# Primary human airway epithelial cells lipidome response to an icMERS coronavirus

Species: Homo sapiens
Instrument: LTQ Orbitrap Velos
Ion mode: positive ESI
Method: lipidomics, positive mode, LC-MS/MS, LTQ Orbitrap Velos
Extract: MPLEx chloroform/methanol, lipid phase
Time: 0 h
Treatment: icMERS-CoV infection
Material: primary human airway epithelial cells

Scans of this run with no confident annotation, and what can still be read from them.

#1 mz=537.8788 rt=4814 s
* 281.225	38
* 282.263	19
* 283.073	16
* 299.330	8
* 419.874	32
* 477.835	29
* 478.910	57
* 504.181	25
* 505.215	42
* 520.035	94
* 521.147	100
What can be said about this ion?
Likely inorganic or metal-containing ion. A better scan would help confirm this. Estimated probability 0.78.

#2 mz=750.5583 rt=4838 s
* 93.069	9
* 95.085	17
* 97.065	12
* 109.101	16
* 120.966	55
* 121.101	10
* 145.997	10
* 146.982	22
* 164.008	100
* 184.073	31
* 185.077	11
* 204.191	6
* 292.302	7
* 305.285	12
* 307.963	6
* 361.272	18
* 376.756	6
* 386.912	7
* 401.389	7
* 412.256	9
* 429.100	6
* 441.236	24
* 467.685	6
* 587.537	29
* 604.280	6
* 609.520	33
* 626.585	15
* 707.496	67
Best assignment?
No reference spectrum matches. No confident formula. By mass alone: 121.101 C9H13+, 109.101 C8H13+, 95.085 C7H11+, 93.069 C7H9+.

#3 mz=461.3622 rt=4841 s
* 109.101	4 C8H13+
* 149.023	100 C8H5O3+
* 167.033	5 C8H7O4+
* 255.118	6
* 360.837	5
What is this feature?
C29H49O4+; most likely C29H48O4 as [M+H]+. No structure assigned. Class: Benzene and substituted derivatives. A better scan would help confirm this. Estimated probability 0.83.
Structure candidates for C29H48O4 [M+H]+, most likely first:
1-O-decyl 2-O-undecyl benzene-1,2-dicarboxylate, CCCCCCCCCCCOC(=O)c1ccccc1C(=O)OCCCCCCCCCC (0.13)
2-henicosoxycarbonylbenzoic acid, CCCCCCCCCCCCCCCCCCCCCOC(=O)c1ccccc1C(=O)O (0.08)
something else (0.79)

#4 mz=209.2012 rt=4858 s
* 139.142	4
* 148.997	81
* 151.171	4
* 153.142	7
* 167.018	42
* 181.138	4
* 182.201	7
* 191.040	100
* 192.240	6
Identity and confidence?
Composition C13H25N2+; not identified further. A better scan would help confirm this. Some main peaks are unassigned, so the spectrum may be mixed.

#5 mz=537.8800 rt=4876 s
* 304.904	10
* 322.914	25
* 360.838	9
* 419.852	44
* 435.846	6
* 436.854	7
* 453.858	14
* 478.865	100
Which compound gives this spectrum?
Likely inorganic or metal-containing ion. Estimated probability 0.80.

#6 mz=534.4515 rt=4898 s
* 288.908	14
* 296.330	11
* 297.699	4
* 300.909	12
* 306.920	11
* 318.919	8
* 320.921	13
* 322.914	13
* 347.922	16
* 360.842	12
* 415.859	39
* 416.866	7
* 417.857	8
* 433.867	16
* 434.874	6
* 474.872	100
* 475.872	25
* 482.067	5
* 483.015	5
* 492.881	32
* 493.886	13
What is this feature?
Tentative composition C33H60NO4+. A better scan would help confirm this.

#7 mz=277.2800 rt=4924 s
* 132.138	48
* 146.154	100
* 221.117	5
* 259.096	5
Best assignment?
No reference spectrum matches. No confident formula.

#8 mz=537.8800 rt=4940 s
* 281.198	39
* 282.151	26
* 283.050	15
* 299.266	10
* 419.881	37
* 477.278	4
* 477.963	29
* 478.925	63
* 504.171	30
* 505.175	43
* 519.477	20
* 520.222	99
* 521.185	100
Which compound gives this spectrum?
Likely inorganic or metal-containing ion. A better scan would help confirm this. Estimated probability 0.78.

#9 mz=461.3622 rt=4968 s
* 113.060	5 C6H9O2+
* 123.041	5
* 123.079	7 C8H11O+
* 123.117	6 C9H15+
* 145.824	5
* 149.023	100 C8H5O3+
* 255.119	8
* 269.132	6
* 304.188	5
* 333.961	4
* 334.067	5
* 355.214	4
* 360.840	9
* 438.916	5
Annotation?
C29H49O4+; most likely C29H48O4 as [M+H]+. No structure assigned. Class: Benzene and substituted derivatives. A better scan would help confirm this. Estimated probability 0.78.
Structure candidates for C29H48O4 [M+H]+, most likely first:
1-O-decyl 2-O-undecyl benzene-1,2-dicarboxylate, CCCCCCCCCCCOC(=O)c1ccccc1C(=O)OCCCCCCCCCC (0.11)
2-henicosoxycarbonylbenzoic acid, CCCCCCCCCCCCCCCCCCCCCOC(=O)c1ccccc1C(=O)O (0.10)
something else (0.79)

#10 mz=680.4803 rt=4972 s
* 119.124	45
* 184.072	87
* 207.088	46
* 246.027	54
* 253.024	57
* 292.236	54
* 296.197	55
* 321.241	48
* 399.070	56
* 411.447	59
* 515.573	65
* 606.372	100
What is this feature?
Tentative composition C42H67NO4P+. This ion alone may not settle the call.

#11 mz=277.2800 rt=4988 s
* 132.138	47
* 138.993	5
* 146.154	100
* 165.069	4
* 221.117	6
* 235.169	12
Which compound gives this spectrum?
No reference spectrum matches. No confident formula.

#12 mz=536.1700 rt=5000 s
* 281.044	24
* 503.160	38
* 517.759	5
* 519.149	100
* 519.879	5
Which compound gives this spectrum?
Likely siloxane background ion. A better scan would help confirm this. Estimated probability 0.93.

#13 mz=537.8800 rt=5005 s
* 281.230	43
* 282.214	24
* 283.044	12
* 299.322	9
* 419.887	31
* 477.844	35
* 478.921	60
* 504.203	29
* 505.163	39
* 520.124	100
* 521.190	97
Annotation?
Likely inorganic or metal-containing ion. A better scan would help confirm this. Estimated probability 0.78.

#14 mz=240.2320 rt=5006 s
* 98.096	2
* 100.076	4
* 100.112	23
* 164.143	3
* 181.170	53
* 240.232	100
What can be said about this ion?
Tentative composition C15H30NO+.

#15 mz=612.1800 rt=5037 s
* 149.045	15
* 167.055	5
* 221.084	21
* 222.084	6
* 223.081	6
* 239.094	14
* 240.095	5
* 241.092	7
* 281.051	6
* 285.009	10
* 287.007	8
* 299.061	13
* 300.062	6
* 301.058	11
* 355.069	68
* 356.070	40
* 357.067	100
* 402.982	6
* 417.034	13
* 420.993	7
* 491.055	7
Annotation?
Likely siloxane background ion. A better scan would help confirm this. Estimated probability 0.93.

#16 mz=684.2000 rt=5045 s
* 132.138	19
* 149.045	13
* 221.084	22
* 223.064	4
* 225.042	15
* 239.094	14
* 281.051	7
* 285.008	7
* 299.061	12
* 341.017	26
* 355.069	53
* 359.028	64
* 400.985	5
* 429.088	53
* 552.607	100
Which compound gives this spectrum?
Likely siloxane background ion. Estimated probability 0.95.

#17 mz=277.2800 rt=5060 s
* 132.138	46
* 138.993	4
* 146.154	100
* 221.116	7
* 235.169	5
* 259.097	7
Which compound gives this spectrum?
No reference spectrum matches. No confident formula.

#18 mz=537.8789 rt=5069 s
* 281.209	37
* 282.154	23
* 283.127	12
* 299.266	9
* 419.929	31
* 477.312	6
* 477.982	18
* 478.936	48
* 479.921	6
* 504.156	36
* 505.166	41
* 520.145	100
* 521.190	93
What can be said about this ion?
Likely inorganic or metal-containing ion. A better scan would help confirm this. Estimated probability 0.78.

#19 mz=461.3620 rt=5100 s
* 95.085	5 C7H11+
* 149.023	100 C8H5O3+
* 239.075	4
* 253.184	4
* 255.119	15
* 255.176	5
* 269.134	7
* 329.155	5
* 357.071	4
* 360.838	5
* 387.171	5
* 399.278	4
* 461.357	10 C29H49O4+ precursor
Best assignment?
C29H49O4+; most likely C29H48O4 as [M+H]+. No structure assigned. Class: Benzene and substituted derivatives. A better scan would help confirm this. Estimated probability 0.88.
Structure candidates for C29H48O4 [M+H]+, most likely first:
1-O-decyl 2-O-undecyl benzene-1,2-dicarboxylate, CCCCCCCCCCCOC(=O)c1ccccc1C(=O)OCCCCCCCCCC (0.19)
2-henicosoxycarbonylbenzoic acid, CCCCCCCCCCCCCCCCCCCCCOC(=O)c1ccccc1C(=O)O (0.09)
something else (0.72)
